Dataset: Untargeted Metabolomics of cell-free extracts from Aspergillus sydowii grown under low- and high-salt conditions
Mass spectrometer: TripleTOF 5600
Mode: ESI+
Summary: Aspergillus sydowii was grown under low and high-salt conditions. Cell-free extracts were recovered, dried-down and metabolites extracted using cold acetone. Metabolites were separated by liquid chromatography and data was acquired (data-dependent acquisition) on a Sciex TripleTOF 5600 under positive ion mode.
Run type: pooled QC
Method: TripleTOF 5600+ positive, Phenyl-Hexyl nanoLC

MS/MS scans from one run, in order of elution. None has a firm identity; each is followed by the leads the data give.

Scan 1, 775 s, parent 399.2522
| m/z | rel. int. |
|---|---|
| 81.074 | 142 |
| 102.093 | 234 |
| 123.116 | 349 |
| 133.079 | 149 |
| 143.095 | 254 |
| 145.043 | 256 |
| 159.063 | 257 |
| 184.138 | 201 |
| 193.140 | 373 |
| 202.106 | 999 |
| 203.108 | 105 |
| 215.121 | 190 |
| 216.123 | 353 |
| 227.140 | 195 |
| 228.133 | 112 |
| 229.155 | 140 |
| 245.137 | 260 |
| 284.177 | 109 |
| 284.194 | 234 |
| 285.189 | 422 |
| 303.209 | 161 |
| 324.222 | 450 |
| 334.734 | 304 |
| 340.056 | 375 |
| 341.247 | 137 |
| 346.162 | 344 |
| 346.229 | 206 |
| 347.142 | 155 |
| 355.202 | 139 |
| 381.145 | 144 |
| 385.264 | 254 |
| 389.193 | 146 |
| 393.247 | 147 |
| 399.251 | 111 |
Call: Losses from the precursor: C2H5NO2 to 324.222. Small ions: 102.093 C5H12NO+.

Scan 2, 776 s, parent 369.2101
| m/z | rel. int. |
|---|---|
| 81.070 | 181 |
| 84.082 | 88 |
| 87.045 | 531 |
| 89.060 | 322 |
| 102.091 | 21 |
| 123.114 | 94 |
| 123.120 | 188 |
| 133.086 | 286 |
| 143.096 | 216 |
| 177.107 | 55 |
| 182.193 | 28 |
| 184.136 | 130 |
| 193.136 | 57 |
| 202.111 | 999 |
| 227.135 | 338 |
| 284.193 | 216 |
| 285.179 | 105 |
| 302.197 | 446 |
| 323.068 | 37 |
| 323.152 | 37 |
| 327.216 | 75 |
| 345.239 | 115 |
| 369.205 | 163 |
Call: Small ions: 89.060 C4H9O2+, 87.045 C4H7O2+, 81.070 C6H9+.

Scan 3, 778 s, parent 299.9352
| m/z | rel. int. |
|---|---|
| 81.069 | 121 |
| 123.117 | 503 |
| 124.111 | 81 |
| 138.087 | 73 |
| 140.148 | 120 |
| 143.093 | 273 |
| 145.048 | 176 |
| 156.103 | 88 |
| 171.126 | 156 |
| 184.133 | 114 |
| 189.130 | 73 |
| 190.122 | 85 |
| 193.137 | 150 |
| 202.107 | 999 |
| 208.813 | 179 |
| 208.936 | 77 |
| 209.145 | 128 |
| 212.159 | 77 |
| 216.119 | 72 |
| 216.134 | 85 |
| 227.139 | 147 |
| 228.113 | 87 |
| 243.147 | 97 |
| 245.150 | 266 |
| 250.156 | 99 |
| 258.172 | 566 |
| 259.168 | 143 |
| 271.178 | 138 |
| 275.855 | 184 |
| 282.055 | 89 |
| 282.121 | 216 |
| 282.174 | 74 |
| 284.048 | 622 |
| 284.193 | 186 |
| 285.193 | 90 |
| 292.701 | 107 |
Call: No confident match or formula.

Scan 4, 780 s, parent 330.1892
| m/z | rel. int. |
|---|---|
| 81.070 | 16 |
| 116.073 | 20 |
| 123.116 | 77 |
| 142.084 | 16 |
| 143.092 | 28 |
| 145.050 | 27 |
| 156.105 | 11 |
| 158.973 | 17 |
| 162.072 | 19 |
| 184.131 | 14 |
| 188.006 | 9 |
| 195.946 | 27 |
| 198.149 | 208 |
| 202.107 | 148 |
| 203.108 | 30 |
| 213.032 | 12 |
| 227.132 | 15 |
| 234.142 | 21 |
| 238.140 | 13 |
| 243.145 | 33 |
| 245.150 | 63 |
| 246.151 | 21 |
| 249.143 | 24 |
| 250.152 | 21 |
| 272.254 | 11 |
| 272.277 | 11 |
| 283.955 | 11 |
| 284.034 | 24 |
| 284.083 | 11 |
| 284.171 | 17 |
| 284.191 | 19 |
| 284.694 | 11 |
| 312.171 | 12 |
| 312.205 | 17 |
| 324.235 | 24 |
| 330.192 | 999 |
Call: Small ions: 143.092 C5H11N4O+, 123.116 C9H15+, 81.070 C6H9+. Ranked ion formulas (unconfirmed): C16H28NO6+, score 0.13.

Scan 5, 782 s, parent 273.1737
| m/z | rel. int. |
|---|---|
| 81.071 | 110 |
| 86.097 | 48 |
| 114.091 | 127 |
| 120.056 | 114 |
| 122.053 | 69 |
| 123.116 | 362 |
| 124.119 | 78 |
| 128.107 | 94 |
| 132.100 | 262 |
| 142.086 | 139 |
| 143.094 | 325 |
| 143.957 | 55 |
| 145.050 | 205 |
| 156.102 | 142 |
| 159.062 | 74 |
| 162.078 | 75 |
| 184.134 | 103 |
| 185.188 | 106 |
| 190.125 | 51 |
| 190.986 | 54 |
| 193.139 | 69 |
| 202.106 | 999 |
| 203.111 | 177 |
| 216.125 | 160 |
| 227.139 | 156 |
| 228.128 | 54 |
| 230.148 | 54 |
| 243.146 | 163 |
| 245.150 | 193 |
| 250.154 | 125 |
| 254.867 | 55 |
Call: Small ions: 123.116 C9H15+, 81.071 C6H9+.

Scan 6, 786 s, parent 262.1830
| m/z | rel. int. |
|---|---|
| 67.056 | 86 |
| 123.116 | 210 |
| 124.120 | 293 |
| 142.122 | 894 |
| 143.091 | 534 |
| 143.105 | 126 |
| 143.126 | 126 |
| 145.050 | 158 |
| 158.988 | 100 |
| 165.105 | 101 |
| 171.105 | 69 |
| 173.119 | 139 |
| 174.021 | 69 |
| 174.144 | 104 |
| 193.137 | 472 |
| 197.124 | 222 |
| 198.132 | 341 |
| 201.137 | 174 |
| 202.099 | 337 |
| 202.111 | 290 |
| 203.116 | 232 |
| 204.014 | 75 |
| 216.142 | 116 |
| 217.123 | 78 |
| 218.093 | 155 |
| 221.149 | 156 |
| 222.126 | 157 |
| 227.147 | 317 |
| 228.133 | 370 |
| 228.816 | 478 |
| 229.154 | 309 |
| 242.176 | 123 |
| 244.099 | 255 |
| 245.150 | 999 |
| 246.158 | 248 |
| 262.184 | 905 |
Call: Losses from the precursor: HF to 242.176, H2O + NH3 to 227.147, C2H6O to 216.142.

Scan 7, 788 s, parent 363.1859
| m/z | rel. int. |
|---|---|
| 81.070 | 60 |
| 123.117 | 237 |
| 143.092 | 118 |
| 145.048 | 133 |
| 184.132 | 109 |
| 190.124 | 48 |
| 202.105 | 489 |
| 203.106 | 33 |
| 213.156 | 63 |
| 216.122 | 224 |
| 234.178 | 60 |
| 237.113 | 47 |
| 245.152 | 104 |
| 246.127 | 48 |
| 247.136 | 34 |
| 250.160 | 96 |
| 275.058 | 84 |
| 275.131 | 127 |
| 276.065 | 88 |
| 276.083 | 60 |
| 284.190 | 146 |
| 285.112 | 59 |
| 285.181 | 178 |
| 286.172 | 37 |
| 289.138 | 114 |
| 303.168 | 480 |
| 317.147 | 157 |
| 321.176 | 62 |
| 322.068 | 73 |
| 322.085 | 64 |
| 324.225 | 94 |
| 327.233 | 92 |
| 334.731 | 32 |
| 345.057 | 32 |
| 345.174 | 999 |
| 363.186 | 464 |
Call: Small ions: 143.092 C5H11N4O+, 123.117 C9H15+, 81.070 C6H9+.

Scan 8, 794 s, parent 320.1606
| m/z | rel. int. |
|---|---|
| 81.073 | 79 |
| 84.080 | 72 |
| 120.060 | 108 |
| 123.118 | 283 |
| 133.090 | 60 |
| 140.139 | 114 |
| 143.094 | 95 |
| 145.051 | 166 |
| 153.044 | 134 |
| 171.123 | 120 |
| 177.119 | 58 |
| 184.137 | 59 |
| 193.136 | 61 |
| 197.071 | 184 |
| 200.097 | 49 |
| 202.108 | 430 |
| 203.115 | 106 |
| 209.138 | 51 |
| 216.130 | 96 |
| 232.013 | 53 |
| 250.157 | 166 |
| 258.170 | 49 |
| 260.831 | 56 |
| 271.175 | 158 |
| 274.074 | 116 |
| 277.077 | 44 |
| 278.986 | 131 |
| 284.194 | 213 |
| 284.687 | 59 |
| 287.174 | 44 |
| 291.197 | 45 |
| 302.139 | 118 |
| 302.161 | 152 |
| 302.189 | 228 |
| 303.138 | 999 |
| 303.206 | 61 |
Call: Small ions: 123.118 C9H15+, 84.080 C5H10N+.

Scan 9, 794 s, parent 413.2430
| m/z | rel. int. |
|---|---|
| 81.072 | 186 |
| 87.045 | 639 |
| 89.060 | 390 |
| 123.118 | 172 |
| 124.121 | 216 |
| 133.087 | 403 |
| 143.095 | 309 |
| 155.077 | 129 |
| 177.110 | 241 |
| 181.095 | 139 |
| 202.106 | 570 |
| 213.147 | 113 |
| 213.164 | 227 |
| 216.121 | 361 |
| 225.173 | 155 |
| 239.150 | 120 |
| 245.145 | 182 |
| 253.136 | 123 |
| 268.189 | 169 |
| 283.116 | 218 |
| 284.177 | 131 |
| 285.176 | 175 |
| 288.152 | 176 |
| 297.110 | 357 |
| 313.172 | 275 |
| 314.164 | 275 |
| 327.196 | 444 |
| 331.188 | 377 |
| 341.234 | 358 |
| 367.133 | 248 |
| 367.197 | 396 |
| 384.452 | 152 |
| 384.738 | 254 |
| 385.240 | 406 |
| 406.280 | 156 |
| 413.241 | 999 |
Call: Small ions: 89.060 C4H9O2+, 87.045 C4H7O2+.

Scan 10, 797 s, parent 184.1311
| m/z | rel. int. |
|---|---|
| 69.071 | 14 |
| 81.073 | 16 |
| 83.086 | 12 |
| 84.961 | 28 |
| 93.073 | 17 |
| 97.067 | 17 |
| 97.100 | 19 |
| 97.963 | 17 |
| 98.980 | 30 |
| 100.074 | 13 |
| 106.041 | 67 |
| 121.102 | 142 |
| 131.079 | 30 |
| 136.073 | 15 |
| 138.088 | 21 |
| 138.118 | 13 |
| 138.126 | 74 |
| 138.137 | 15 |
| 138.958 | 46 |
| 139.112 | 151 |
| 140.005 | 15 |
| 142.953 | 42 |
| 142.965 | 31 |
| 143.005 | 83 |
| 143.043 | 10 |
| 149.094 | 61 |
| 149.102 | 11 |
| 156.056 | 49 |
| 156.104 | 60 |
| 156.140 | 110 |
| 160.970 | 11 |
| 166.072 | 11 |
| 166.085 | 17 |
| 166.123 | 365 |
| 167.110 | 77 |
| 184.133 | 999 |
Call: Losses from the precursor: H2O + NH3 to 149.094, CH2O2 to 138.126. Small ions: 97.100 C7H13+.

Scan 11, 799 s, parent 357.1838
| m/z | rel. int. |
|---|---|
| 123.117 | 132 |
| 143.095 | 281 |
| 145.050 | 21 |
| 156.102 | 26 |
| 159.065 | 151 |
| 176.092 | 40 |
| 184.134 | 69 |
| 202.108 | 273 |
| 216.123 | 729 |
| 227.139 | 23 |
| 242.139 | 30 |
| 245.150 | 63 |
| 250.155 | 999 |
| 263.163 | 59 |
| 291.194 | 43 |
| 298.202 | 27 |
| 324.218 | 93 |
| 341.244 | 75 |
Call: Small ions: 123.117 C9H15+. Ranked ion formulas (unconfirmed): C17H29N2O4S+, score 0.20.

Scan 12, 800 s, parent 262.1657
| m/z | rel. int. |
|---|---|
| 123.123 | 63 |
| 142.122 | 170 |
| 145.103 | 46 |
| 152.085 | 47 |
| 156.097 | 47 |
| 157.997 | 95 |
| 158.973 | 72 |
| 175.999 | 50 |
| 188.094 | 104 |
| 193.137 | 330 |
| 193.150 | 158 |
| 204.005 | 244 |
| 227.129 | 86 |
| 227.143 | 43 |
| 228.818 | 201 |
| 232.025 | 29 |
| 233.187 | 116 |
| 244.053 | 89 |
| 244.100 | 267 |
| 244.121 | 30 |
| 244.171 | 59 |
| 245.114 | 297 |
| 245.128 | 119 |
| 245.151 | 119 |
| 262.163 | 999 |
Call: Losses from the precursor: H2O + NH3 to 227.129. Small ions: 145.103 C11H13+.

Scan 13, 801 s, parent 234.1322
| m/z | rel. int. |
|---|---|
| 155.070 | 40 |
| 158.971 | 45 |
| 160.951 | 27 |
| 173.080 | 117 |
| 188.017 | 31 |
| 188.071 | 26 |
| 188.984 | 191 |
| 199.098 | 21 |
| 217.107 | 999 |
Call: Losses from the precursor: NH3 to 217.107. [M+NH4]+ of C10H16O5; best candidate, uncertain: Lactone G (AA-DEG), O=C1CCCCC(=O)OCCOCCO1. The call may need more than this one scan.
Chance of each structure for C10H16O5 [M+NH4]+: 51% Lactone G (AA-DEG), O=C1CCCCC(=O)OCCOCCO1 | 49% none of these

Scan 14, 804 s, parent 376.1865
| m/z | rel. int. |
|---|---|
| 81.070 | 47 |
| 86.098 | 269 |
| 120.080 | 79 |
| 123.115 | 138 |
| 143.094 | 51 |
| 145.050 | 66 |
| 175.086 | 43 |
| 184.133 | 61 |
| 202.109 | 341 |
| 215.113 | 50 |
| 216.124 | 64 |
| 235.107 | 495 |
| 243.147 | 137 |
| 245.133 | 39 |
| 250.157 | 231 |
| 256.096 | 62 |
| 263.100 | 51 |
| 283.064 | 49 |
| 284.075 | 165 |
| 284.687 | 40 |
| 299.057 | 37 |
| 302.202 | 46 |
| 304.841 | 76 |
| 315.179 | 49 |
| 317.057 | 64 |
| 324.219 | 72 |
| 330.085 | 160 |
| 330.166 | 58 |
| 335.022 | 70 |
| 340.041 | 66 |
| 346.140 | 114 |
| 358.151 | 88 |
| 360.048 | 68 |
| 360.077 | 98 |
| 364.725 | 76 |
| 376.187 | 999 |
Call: Ion formula probably C19H26N3O5+.

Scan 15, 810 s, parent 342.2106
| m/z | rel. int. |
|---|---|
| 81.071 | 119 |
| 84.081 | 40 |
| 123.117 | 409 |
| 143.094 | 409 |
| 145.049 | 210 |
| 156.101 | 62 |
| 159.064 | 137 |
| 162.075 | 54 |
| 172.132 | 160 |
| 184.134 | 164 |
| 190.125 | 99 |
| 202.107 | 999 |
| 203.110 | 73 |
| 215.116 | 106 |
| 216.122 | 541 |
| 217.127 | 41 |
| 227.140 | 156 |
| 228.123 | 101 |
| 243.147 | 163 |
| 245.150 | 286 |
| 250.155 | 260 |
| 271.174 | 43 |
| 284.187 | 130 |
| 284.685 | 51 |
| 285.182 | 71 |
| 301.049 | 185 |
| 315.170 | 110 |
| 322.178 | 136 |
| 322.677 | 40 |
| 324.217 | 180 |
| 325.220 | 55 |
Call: Small ions: 123.117 C9H15+, 81.071 C6H9+.

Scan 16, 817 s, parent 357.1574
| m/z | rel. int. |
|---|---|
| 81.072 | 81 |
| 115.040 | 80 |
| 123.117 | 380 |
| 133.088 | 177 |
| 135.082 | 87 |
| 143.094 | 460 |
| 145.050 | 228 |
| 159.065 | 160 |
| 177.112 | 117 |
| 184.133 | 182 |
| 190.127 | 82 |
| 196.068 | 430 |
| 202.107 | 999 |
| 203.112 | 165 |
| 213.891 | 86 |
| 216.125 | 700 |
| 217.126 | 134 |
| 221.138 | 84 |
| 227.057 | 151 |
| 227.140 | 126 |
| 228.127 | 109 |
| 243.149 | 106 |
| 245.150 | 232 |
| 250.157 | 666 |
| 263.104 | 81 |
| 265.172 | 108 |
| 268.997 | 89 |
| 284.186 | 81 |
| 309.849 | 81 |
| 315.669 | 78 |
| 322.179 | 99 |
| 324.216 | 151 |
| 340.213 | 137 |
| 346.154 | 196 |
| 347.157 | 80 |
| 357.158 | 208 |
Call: Small ions: 123.117 C9H15+, 115.040 C5H7O3+.
